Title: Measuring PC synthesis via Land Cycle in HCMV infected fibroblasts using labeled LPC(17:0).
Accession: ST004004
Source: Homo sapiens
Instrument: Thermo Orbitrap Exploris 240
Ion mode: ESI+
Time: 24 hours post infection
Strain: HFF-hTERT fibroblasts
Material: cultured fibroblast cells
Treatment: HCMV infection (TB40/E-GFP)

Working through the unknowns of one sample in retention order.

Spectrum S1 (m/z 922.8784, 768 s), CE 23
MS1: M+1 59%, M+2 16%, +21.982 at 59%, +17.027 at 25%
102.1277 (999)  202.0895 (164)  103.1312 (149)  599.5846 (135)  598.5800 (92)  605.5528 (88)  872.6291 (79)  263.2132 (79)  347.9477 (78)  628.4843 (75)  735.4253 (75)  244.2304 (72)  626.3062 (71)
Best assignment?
Tentative composition C58H116NO6+.

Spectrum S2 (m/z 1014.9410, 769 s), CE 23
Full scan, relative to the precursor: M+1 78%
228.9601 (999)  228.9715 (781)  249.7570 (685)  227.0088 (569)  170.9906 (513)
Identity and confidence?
Tentative composition C65H124NO6+. Some main peaks are unassigned, so the spectrum may be mixed.

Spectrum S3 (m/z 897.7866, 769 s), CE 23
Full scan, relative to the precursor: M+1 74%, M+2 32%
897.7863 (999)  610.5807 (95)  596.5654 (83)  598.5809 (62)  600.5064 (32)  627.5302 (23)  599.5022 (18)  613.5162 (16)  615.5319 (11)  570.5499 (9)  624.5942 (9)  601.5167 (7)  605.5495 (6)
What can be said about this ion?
Tentative composition C56H106NaO6+.

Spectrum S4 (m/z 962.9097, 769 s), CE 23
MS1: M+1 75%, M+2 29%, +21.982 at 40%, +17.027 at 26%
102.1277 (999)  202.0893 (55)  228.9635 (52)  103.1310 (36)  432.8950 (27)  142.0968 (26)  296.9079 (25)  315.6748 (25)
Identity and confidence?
Tentative composition C61H120NO6+. This scan alone may not settle the call.

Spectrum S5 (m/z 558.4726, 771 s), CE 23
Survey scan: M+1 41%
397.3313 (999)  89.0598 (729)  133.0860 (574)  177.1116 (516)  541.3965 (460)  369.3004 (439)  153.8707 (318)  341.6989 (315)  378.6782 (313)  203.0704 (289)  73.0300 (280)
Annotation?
C32H64NO6+; most likely C32H60O6 as [M+NH4]+. No structure assigned.
Peak assignments: 397.3313 C24H45O4+; 369.3004 C22H41O4+

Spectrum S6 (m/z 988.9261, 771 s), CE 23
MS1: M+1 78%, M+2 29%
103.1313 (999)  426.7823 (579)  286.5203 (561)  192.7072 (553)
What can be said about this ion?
Tentative composition C63H122NO6+. This scan alone may not settle the call. Some main peaks are unassigned, so the spectrum may be mixed.

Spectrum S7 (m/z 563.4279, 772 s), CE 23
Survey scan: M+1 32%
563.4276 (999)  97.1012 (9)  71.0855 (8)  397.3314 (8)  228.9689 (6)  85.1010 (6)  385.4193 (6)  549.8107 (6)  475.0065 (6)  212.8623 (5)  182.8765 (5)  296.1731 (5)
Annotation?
Ion formula C32H60NaO6+; adduct and structure open. This ion alone may not settle the call.

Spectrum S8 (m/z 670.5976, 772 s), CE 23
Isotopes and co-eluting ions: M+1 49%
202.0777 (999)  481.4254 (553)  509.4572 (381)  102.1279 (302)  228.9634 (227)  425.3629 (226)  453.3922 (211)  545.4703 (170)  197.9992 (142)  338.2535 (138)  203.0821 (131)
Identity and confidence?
Ion formula C40H80NO6+; adduct and structure open. Class: Glycerolipids.
Peak assignments: 509.4572 C32H61O4+; 481.4254 C30H57O4+; 453.3922 C28H53O4+; 425.3629 C26H49O4+; 338.2535 C16H36NO6+
